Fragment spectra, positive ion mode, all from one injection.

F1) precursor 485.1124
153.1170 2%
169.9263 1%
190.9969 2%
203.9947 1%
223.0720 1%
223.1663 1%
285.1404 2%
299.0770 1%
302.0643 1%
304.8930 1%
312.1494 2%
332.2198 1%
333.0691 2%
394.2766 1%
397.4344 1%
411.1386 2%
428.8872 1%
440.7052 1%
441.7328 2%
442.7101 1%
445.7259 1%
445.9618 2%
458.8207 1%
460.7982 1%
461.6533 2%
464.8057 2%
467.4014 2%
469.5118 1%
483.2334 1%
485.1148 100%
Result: Ion formula probably C23H21F3N2NaO3S+. This ion alone may not settle the call. tR 555 s.

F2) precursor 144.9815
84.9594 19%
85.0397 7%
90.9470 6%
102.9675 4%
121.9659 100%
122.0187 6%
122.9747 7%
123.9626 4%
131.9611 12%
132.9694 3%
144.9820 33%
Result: Reads as inorganic or metal-containing ion. (p = 0.80). tR 507 s.

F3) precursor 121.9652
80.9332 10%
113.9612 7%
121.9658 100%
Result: Reads as inorganic or metal-containing ion. This scan alone may not settle the call. (p = 0.76). tR 530 s.

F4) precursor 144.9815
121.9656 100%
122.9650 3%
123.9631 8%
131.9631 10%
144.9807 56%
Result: Reads as inorganic or metal-containing ion. (p = 0.80). tR 568 s.

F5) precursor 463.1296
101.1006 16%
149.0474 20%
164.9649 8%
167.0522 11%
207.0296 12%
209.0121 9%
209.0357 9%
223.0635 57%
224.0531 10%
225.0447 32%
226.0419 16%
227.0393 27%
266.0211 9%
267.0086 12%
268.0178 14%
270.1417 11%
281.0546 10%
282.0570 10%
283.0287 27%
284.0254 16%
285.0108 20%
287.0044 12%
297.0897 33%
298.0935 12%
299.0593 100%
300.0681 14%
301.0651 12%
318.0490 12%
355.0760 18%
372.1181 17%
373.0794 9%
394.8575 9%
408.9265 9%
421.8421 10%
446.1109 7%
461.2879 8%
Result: Ion formula probably C23H22F3N2O3S+. (p = 0.70). tR 556 s.
Peak assignments: 372.1181: C21H17F3NO2+ (loss of C2H5NOS)

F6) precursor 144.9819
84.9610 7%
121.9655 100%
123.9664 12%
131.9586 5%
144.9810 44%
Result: Reads as inorganic or metal-containing ion. (p = 0.80). tR 536 s.

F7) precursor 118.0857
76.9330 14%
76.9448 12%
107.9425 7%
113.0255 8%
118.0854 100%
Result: Ion formula probably C5H12NO2+. tR 591 s.

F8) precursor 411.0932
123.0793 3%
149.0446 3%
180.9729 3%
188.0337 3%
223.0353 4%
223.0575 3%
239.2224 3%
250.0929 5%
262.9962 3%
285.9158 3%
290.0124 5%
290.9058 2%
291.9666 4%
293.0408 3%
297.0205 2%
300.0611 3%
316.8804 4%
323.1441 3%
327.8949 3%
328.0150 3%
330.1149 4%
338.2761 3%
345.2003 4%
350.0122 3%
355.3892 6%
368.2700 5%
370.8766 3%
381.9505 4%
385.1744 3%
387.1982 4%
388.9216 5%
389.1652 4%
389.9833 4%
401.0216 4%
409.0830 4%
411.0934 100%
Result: Ion formula probably C22H16N2NaO5+. This scan alone may not settle the call. tR 480 s.

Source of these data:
Sample origin: Citrus medica
MS platform: maXis 4G
Extract: ethanol
Material: leaf
Strain: Citron
Title: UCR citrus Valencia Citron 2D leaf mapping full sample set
